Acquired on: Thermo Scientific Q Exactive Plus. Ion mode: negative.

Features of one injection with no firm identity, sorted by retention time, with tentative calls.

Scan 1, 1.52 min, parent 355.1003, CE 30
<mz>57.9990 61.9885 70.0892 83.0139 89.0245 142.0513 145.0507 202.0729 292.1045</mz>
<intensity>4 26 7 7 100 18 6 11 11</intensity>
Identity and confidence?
Formula candidates: C11H19N2O11- 0.59. Assuming C11H19N2O11-: fragment formulas: 202.0729 C8H12NO5-, 145.0507 C6H9O4-, 142.0513 C6H8NO3-, 89.0245 C3H5O3-, 83.0139 C4H3O2-.

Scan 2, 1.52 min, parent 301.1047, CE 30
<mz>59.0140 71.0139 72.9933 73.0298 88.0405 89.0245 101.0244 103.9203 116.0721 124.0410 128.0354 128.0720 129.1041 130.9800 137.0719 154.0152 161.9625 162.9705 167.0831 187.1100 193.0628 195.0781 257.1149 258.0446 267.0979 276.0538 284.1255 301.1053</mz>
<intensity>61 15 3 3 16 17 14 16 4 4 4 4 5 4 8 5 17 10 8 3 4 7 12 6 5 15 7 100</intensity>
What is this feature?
Ion formula probably C12H17N2O7-. Confidence 0.87.
Peak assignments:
  59.0140 C2H3O2-
  71.0139 C3H3O2-
  72.9933 C2HO3-
  73.0298 C3H5O2-
  88.0405 C3H6NO2-
  89.0245 C3H5O3-
  101.0244 C4H5O3-
  116.0721 C5H10NO2- (C7H7NO5 lost)
  124.0410 C6H6NO2- (C6H11NO5 lost)
  128.0354 C5H6NO3- (C7H11NO4 lost)
  128.0720 C6H10NO2- (C6H7NO5 lost)
  129.1041 C6H13N2O- (C6H4O6 lost)
  137.0719 C7H9N2O- (C5H8O6 lost)
  154.0152 C6H4NO4- (C6H13NO3 lost)
  167.0831 C8H11N2O2- (C4H6O5 lost)
  193.0628 C9H9N2O3- (C3H8O4 lost)
  195.0781 C9H11N2O3- (C3H6O4 lost)
  257.1149 C11H17N2O5- (CO2 lost)
  301.1053 precursor
Candidates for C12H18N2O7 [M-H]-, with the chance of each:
  Bicyclomycin, C=C1CCOC2(C(O)C(C)(O)CO)N=C(O)C1(O)N=C2O 0.46
  Mycosporine-2-glycine, COC1=C(NCC(=O)O)CC(O)(CO)CC1=NCC(=O)O 0.12
  Methylobamine, CC1=C(C(=N)C(=O)O)OC2OC(CO)C(O)C(O)C2N1C 0.10
  none of these 0.32

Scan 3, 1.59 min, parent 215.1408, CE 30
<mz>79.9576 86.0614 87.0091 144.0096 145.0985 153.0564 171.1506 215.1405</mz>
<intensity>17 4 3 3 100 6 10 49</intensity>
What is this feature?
[M-H]- of C10H20N2O3; a weak lead is Lys-C4:0, CCCC(=O)NC(CCCCN)C(=O)O or something close to it. Class: Carboxylic acids and derivatives. Confidence 0.63. The spectrum may be mixed.
Peak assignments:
  145.0985 C6H13N2O2- (C4H6O lost)
  171.1506 C9H19N2O- (CO2 lost)
  215.1405 precursor
Candidates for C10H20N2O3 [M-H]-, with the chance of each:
  Lys-C4:0, CCCC(=O)NC(CCCCN)C(=O)O 0.43
  C4:0 N-Acyl Lysine, CCCC(=O)NCCCCC(N)C(=O)O 0.11
  none of these 0.46

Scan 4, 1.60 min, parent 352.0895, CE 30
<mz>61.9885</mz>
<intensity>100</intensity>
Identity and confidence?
Formula candidates: C12H18NO11- 0.85.

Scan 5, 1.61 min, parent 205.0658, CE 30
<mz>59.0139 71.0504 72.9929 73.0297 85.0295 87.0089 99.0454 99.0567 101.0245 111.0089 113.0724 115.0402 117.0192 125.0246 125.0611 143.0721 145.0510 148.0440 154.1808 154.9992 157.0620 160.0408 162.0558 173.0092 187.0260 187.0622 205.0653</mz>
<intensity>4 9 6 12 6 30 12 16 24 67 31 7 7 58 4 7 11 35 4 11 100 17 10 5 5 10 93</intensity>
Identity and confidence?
[M-H]- of C7H14N2O3S; a weak lead is Glycylmethionine, CSCCC(NC(=O)CN)C(=O)O or something close to it. Class: Carboxylic acids and derivatives. Confidence 0.57.
Peak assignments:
  71.0504 C4H7O- (C3H6N2O2S lost)
  72.9929 C2HO3- (C5H12N2S lost)
  73.0297 C3H5O2- (C4H8N2OS lost)
  85.0295 C4H5O2- (C3H8N2OS lost)
  87.0089 C3H3O3- (C4H10N2S lost)
  99.0454 C5H7O2- (C2H6N2OS lost)
  99.0567 C4H7N2O- (C3H6O2S lost)
  101.0245 C4H5O3- (C3H8N2S lost)
  111.0089 C5H3O3- (C2H10N2S lost)
  113.0724 C5H9N2O- (C2H4O2S lost)
  115.0402 C5H7O3- (C2H6N2S lost)
  125.0246 C6H5O3- (CH8N2S lost)
  125.0611 C7H9O2- (H4N2OS lost)
  143.0721 C7H11O3- (H2N2S lost)
  148.0440 C5H10NO2S- (C2H3NO lost)
  157.0620 C6H9N2O3- (CH4S lost)
  205.0653 precursor
Candidates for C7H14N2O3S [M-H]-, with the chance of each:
  Glycylmethionine, CSCCC(NC(=O)CN)C(=O)O 0.57
  Methionylglycine, CSCCC(N)C(=O)NCC(=O)O 0.04
  none of these 0.39

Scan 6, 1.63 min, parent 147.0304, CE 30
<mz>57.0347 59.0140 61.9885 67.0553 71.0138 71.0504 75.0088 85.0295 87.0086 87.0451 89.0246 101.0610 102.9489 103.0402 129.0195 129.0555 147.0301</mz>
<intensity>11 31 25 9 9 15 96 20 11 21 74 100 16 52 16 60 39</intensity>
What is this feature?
The ion is C5H7O5-. Confidence 1.00. The spectrum may be mixed.
Peak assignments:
  57.0347 C3H5O- (C2H2O4 lost)
  59.0140 C2H3O2- (C3H4O3 lost)
  71.0138 C3H3O2- (C2H4O3 lost)
  75.0088 C2H3O3- (C3H4O2 lost)
  85.0295 C4H5O2- (CH2O3 lost)
  87.0086 C3H3O3- (C2H4O2 lost)
  89.0246 C3H5O3- (C2H2O2 lost)
  103.0402 C4H7O3- (CO2 lost)
  129.0195 C5H5O4- (H2O lost)
  147.0301 precursor

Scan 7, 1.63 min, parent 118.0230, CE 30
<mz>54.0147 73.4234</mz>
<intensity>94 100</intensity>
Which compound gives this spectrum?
Ion formula probably C4H5O4-. What was isolated is the M+1 isotope of that ion.

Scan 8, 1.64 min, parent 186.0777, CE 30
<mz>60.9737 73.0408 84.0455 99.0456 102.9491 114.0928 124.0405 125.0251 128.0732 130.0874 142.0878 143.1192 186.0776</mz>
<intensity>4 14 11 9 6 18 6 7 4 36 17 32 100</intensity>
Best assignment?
Likely formula C8H13NO4 ([M-H]-, ion C8H12NO4-). Class: Carboxylic acids and derivatives. Confidence 0.89.
Peak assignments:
  84.0455 C4H6NO- (C4H6O3 lost)
  99.0456 C5H7O2- (C3H5NO2 lost)
  114.0928 C6H12NO- (C2O3 lost)
  124.0405 C6H6NO2- (C2H6O2 lost)
  125.0251 C6H5O3- (C2H7NO lost)
  130.0874 C6H12NO2- (C2O2 lost)
  142.0878 C7H12NO2- (CO2 lost)
  186.0776 precursor
Candidates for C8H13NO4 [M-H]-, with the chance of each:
  CC(C)CC(NC(=O)C=O)C(=O)O (in silico) 0.07
  CCC(C)C(NC(=O)C=O)C(=O)O (in silico) 0.07
  none of these 0.86

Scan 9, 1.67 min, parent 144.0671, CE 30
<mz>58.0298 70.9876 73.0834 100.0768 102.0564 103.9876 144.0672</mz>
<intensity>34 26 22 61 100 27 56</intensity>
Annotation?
Tentatively 4-acetamidobutanoate, CC(=O)NCCCC(=O)O (C6H11NO3, [M-H]-). Class: Carboxylic acids and derivatives. Confidence 0.50.
Peak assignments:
  58.0298 C2H4NO- (C4H6O2 lost)
  100.0768 C5H10NO- (CO2 lost)
  102.0564 C4H8NO2- (C2H2O lost)
  144.0672 precursor
Candidates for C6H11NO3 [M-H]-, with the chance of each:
  4-acetamidobutanoate, CC(=O)NCCCC(=O)O 0.50
  2-acetamidobutanoic acid, CCC(NC(C)=O)C(=O)O 0.05
  none of these 0.45

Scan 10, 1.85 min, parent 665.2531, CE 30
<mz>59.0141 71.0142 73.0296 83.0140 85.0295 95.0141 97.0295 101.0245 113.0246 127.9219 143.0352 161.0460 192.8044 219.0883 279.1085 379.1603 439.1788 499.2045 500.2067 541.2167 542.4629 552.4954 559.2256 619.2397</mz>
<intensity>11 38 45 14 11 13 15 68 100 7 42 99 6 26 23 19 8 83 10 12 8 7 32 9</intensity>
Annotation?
Ion formula probably C25H45O20-. Confidence 0.81.
Peak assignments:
  59.0141 C2H3O2-
  71.0142 C3H3O2-
  73.0296 C3H5O2-
  83.0140 C4H3O2-
  85.0295 C4H5O2-
  95.0141 C5H3O2-
  97.0295 C5H5O2-
  101.0245 C4H5O3-
  113.0246 C5H5O3-
  143.0352 C6H7O4-
  161.0460 C6H9O5-
  219.0883 C9H15O6-
  279.1085 C11H19O8-
  379.1603 C16H27O10-
  499.2045 C20H35O14- (C5H10O6 lost)
  559.2256 C22H39O16- (C3H6O4 lost)

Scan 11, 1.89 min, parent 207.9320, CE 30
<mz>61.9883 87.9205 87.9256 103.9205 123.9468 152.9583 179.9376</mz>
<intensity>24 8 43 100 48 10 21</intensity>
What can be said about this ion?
Likely inorganic or metal-containing ion. Confidence 0.80.

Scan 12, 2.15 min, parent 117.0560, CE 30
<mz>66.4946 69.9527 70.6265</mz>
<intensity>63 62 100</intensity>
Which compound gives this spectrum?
The ion is C5H9O3-. This scan alone may not settle the call. Much of the strong signal is not assigned to this ion. The spectrum may be mixed.

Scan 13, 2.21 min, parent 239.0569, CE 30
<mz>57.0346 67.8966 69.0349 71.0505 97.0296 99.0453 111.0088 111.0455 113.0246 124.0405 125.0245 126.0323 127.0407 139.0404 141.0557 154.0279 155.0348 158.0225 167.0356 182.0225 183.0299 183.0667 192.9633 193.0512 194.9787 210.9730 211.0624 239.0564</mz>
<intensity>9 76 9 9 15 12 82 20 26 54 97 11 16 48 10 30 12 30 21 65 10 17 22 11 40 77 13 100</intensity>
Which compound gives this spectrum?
Ion formula probably C11H11O6-. Confidence 0.81.
Peak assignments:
  57.0346 C3H5O- (C8H6O5 lost)
  69.0349 C4H5O- (C7H6O5 lost)
  71.0505 C4H7O- (C7H4O5 lost)
  97.0296 C5H5O2- (C6H6O4 lost)
  99.0453 C5H7O2- (C6H4O4 lost)
  111.0088 C5H3O3- (C6H8O3 lost)
  111.0455 C6H7O2- (C5H4O4 lost)
  113.0246 C5H5O3- (C6H6O3 lost)
  125.0245 C6H5O3- (C5H6O3 lost)
  126.0323 C6H6O3-•
  127.0407 C6H7O3- (C5H4O3 lost)
  139.0404 C7H7O3- (C4H4O3 lost)
  141.0557 C7H9O3- (C4H2O3 lost)
  154.0279 C7H6O4-•
  155.0348 C7H7O4- (C4H4O2 lost)
  158.0225 C6H6O5-•
  167.0356 C8H7O4- (C3H4O2 lost)
  182.0225 C8H6O5-•
  183.0299 C8H7O5- (C3H4O lost)
  183.0667 C9H11O4- (C2O2 lost)
  193.0512 C10H9O4- (CH2O2 lost)
  239.0564 precursor

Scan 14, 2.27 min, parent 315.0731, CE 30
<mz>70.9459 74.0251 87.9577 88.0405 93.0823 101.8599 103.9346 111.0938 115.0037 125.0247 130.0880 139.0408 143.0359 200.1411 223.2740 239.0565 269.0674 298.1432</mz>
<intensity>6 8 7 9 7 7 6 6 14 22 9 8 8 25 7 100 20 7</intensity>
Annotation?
Ion formula probably C13H15O9-. Confidence 0.81.
Peak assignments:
  115.0037 C4H3O4-
  125.0247 C6H5O3- (C7H10O6 lost)
  139.0408 C7H7O3- (C6H8O6 lost)
  143.0359 C6H7O4- (C7H8O5 lost)
  239.0565 C11H11O6- (C2H4O3 lost)
  269.0674 C12H13O7- (CH2O2 lost)

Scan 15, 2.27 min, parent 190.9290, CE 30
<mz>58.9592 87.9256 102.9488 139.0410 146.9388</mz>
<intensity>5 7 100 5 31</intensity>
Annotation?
Likely inorganic or metal-containing ion. Confidence 0.80.

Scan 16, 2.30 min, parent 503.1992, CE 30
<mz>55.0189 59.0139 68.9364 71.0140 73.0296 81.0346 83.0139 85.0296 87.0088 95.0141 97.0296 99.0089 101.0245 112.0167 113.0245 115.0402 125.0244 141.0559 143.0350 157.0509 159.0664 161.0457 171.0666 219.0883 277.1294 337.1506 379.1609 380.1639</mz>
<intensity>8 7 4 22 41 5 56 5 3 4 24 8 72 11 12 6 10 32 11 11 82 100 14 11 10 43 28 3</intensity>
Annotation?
Likely formula C18H34O13 ([M+HCOO]-, ion C19H35O15-). Confidence 0.86.
Peak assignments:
  55.0189 C3H3O-
  59.0139 C2H3O2-
  71.0140 C3H3O2-
  73.0296 C3H5O2-
  81.0346 C5H5O-
  83.0139 C4H3O2-
  85.0296 C4H5O2-
  95.0141 C5H3O2-
  97.0296 C5H5O2-
  99.0089 C4H3O3-
  101.0245 C4H5O3-
  112.0167 C5H4O3-•
  113.0245 C5H5O3-
  115.0402 C5H7O3-
  125.0244 C6H5O3-
  141.0559 C7H9O3-
  143.0350 C6H7O4-
  157.0509 C7H9O4-
  159.0664 C7H11O4-
  161.0457 C6H9O5-
  171.0666 C8H11O4-
  219.0883 C9H15O6-
  277.1294 C12H21O7-
  337.1506 C14H25O9- (C5H10O6 lost)
  379.1609 C16H27O10- (C3H8O5 lost)

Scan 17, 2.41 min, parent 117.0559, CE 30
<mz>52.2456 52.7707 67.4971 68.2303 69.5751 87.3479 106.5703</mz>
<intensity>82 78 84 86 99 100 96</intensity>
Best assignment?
The ion is C5H9O3-. This scan alone may not settle the call. Much of the strong signal is not assigned to this ion.

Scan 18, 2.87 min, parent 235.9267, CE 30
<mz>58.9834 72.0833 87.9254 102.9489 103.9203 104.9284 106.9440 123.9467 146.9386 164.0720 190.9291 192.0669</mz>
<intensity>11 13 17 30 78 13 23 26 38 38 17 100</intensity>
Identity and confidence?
Likely inorganic or metal-containing ion. Confidence 0.80.

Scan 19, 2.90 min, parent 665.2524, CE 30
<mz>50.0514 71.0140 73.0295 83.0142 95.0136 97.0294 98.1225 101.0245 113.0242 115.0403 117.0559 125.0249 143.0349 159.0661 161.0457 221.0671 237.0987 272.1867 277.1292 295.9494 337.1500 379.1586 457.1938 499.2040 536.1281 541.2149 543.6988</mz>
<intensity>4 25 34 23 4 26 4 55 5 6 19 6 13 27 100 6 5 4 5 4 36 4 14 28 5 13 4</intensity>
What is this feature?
Likely formula C24H44O18 ([M+HCOO]-, ion C25H45O20-). Confidence 0.79.
Peak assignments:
  71.0140 C3H3O2-
  73.0295 C3H5O2-
  83.0142 C4H3O2-
  95.0136 C5H3O2-
  97.0294 C5H5O2-
  101.0245 C4H5O3-
  113.0242 C5H5O3-
  115.0403 C5H7O3-
  117.0559 C5H9O3-
  125.0249 C6H5O3-
  143.0349 C6H7O4-
  159.0661 C7H11O4-
  161.0457 C6H9O5-
  221.0671 C8H13O7-
  237.0987 C9H17O7-
  277.1292 C12H21O7-
  337.1500 C14H25O9-
  457.1938 C18H33O13-
  499.2040 C20H35O14- (C5H10O6 lost)
  541.2149 C22H37O15- (C3H8O5 lost)
